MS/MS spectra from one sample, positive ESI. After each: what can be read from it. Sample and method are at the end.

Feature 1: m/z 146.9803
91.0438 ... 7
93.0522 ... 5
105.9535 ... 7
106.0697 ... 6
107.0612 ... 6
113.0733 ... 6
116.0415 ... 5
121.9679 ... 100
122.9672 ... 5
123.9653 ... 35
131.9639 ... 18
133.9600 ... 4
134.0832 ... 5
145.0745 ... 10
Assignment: Likely inorganic or metal-containing ion. Observed at 730 s.

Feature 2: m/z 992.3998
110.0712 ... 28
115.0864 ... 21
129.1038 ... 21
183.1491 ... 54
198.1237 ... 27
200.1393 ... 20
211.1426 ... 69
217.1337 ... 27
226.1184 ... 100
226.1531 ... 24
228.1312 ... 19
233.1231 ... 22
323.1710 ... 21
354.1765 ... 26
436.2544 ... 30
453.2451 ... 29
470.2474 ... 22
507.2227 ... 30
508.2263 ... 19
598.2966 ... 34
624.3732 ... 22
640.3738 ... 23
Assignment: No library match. No confident formula. By mass alone: 115.0864 C5H11N2O+, 110.0712 C5H8N3+. Possible markers: 110.0712 (histidine immonium). Observed at 306 s.

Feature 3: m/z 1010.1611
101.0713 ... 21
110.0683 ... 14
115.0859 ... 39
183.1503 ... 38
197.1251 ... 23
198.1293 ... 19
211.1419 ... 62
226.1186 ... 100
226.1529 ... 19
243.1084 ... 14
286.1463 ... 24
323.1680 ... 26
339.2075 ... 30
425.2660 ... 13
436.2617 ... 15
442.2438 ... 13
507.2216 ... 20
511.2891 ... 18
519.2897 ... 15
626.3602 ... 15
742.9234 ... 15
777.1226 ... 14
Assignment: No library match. No confident formula. By mass alone: 115.0859 C5H11N2O+, 101.0713 C4H9N2O+. Observed at 315 s.

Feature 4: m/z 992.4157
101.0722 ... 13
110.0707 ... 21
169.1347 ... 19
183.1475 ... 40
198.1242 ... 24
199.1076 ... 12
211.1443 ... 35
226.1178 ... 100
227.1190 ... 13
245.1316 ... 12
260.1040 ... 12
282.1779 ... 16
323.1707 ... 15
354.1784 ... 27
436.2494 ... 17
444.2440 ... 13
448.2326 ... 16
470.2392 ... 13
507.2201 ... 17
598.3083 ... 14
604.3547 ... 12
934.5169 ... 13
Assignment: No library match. No confident formula. By mass alone: 110.0707 C5H8N3+. Possible markers: 110.0707 (histidine immonium). Observed at 303 s.

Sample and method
Organism or sample type: Homo sapiens
Acquired on: maXis
Material: breast milk
Clinical group: healthy
Method: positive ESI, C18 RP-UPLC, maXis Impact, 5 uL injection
Extract: methanol-water (4:1)
Keywords: breast milk, GNPS, SEED CMI
